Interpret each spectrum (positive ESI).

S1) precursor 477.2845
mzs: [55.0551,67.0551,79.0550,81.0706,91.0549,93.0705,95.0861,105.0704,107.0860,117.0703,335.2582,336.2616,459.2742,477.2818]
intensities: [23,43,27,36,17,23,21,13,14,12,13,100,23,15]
annotation: ["C4H7+","C5H7+","C6H7+","C6H9+","C7H7+","C7H9+","C7H11+","C8H9+","C8H11+","C9H9+","C21H35O3+",null,"C27H39O6+ loss of H2O","C27H41O7+ precursor"]
Best ion formula, uncertain: C27H41O7+. Collision energy 27.5.

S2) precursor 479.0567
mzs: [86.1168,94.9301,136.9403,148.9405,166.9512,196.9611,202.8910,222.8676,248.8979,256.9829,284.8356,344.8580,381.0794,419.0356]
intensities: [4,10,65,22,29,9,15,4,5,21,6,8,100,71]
Reads as inorganic or metal-containing ion. Collision energy 27.5.

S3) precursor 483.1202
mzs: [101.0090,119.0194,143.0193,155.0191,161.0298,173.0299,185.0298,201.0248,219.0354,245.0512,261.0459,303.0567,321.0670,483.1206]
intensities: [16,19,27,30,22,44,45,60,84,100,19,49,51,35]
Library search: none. Candidate ion formulas, none certain: C18H24N2NaO12+, score 0.11. Losses from the precursor: C6H10O5 to 321.0670, C6H12O6 to 303.0567. Collision energy 27.5.

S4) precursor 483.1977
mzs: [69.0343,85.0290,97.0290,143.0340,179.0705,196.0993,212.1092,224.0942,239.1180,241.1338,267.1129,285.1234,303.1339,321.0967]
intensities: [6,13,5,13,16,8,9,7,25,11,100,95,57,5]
annotation: ["C4H5O+","C4H5O2+","C5H5O2+","C6H7O4+","C10H11O3+",null,null,null,"C15H15N2O+","C15H17N2O+",null,"C16H17N2O3+","C16H19N2O4+","C16H17O7+"]
Likely formula C22H30N2O10 ([M+H]+, ion C22H31N2O10+). Collision energy 27.5.

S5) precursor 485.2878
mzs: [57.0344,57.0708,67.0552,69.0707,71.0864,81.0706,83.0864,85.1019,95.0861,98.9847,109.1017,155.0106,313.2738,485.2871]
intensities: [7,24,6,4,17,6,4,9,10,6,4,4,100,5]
annotation: ["C3H5O+","C4H9+","C5H7+",null,"C5H11+","C6H9+","C6H11+","C6H13+","C7H11+","H4O4P+","C8H13+",null,"C19H37O3+","C22H46O9P+ precursor"]
Tentatively the lipid LPG 16:0 (C22H45O9P, [M+H]+). Collision energy 27.5.

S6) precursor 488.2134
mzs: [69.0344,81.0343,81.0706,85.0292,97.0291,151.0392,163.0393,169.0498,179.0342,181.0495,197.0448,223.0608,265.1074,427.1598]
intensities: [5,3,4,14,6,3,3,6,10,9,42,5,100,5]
annotation: ["C4H5O+",null,"C6H9+","C4H5O2+","C5H5O2+",null,null,"C8H9O4+","C9H7O4+","C9H9O4+","C9H9O5+","C11H11O5+","C14H17O5+","C20H27O10+ loss of C2H7NO"]
Best ion formula, uncertain: C22H34NO11+. Collision energy 27.5.

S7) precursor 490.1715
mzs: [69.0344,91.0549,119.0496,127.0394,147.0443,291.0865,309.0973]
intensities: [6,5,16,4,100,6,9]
annotation: ["C4H5O+","C7H7+","C8H7O+",null,"C9H7O2+","C15H15O6+","C15H17O7+"]
Tentatively O=C(C=Cc1ccc(O)cc1)OC1OC(CO)C(OC(=O)C=Cc2ccc(O)cc2)C(O)C1O or a related isomer (C24H24O10, [M+NH4]+). Likely class: Cinnamic acids and derivatives. Collision energy 27.5.
Candidates for C24H24O10 [M+NH4]+, with the chance of each: O=C(C=Cc1ccc(O)cc1)OCC1OC(OC(=O)C=Cc2ccc(O)cc2)C(O)C(O)C1O: 0.13 | O=C(C=Cc1ccc(O)cc1)OC1OC(CO)C(OC(=O)C=Cc2ccc(O)cc2)C(O)C1O: 0.07 | none of these: 0.80

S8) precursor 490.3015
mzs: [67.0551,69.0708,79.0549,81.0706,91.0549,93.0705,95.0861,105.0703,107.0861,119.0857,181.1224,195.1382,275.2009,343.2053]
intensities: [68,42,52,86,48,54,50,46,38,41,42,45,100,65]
annotation: ["C5H7+","C5H9+","C6H7+","C6H9+","C7H7+","C7H9+","C7H11+","C8H9+","C8H11+","C9H11+","C11H17O2+","C12H19O2+",null,null]
Best ion formula, uncertain: C24H44NO9+. Collision energy 27.5.

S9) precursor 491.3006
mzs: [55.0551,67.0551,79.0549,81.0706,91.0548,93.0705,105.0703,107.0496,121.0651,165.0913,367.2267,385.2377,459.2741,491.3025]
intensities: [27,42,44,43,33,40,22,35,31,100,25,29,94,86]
annotation: ["C4H7+","C5H7+","C6H7+","C6H9+","C7H7+","C7H9+","C8H9+","C7H7O+","C8H9O+","C10H13O2+",null,"C24H33O4+","C27H39O6+ loss of CH4O","C28H43O7+ precursor"]
Best ion formula, uncertain: C28H43O7+. Collision energy 27.5.

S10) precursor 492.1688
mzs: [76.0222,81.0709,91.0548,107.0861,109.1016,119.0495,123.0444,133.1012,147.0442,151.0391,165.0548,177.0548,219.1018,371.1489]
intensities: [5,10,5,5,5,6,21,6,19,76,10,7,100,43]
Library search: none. Candidate ion formulas, none certain: C24H30NO8S+, score 0.65. If C24H30NO8S+: fragments: 371.1489 C21H23O6+, 219.1018 C13H15O3+, 177.0548 C10H9O3+, 165.0548 C9H9O3+, 151.0391 C8H7O3+, 147.0442 C9H7O2+, 133.1012 C10H13+, 123.0444 C7H7O2+, 119.0495 C8H7O+, 109.1016 C8H13+, 107.0861 C8H11+, 91.0548 C7H7+, 81.0709 C6H9+. Collision energy 27.5.

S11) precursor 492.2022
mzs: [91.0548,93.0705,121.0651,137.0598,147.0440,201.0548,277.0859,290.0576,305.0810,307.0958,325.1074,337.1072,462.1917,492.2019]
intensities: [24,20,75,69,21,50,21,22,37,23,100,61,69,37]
annotation: ["C7H7+","C7H9+","C8H9O+","C8H9O2+","C9H7O2+","C12H9O3+","C18H13O3+","C18H10O4+•","C19H13O4+","C19H15O4+","C19H17O5+","C20H17O5+","C27H28NO6+ loss of CH2O","C28H30NO7+ precursor"]
Tentatively COc1cc(C2Oc3c(OC)cc(C=CC(=O)NCCc4ccc(O)cc4)cc3C2CO)ccc1O (C28H29NO7, [M+H]+). Likely class: 2-arylbenzofuran flavonoids. Collision energy 27.5.
Candidates for C28H29NO7 [M+H]+, with the chance of each: COc1cc(C2Oc3c(OC)cc(C=CC(=O)NCCc4ccc(O)cc4)cc3C2CO)ccc1O: 0.52 | none of these: 0.48

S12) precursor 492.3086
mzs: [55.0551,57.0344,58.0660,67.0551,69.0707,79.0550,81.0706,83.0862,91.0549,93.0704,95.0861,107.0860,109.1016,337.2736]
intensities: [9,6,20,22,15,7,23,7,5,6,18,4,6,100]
annotation: ["C4H7+","C3H5O+","C3H8N+","C5H7+","C5H9+","C6H7+","C6H9+","C6H11+","C7H7+","C7H9+","C7H11+","C8H11+","C8H13+","C21H37O3+"]
Likely formula C24H46NO7P ([M+H]+, ion C24H47NO7P+). Likely class: Glycerophospholipids. Collision energy 27.5.
Candidates for C24H46NO7P [M+H]+, with the chance of each: CCCCCC=CCC=CCCCCCCCC(=O)OC(CO)COP(=O)(O)OCCNC (in silico): 0.09 | CCCCCC=CCC=CCCCCCCCC(=O)OCC(O)COP(=O)(O)OCCNC (in silico): 0.06 | none of these: 0.85

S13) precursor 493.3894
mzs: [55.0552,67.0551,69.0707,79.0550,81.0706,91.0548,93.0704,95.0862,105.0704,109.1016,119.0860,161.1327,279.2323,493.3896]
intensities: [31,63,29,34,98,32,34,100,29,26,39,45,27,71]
annotation: ["C4H7+","C5H7+","C5H9+","C6H7+","C6H9+","C7H7+","C7H9+","C7H11+","C8H9+","C8H13+","C9H11+","C12H17+","C18H31O2+","C30H53O5+ precursor"]
Best ion formula, uncertain: C30H53O5+. Collision energy 27.5.

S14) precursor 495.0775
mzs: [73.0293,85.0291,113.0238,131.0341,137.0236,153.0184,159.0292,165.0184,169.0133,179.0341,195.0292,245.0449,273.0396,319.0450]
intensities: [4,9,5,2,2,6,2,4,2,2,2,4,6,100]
annotation: [null,"C4H5O2+","C5H5O3+",null,null,"C7H5O4+",null,"C8H5O4+",null,null,null,"C13H9O5+","C14H9O6+","C15H11O8+"]
Tentatively Myricetin 3-glucuronide, O=C(O)C1OC(Oc2c(-c3cc(O)c(O)c(O)c3)oc3cc(O)cc(O)c3c2=O)C(O)C(O)C1O or a related isomer (C21H18O14, [M+H]+). Likely class: Flavonoids. Collision energy 27.5.
Candidates for C21H18O14 [M+H]+, with the chance of each: Myricetin 3-glucuronide, O=C(O)C1OC(Oc2c(-c3cc(O)c(O)c(O)c3)oc3cc(O)cc(O)c3c2=O)C(O)C(O)C1O: 0.65 | none of these: 0.35

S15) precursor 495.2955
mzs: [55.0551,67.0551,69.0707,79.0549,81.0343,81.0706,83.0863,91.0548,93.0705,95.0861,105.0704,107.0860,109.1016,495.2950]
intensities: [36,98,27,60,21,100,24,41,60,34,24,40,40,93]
annotation: ["C4H7+","C5H7+","C5H9+","C6H7+","C5H5O+","C6H9+","C6H11+","C7H7+","C7H9+","C7H11+","C8H9+","C8H11+","C8H13+","C27H43O8+ precursor"]
Best ion formula, uncertain: C27H43O8+. Collision energy 27.5.

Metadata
Organism listed for the study: Pleuropterus multiflorus
Instrument: Q Exactive
Study: Reference metabolome of Pleuropterus multiflorus, several tissues, redundant spectra removed
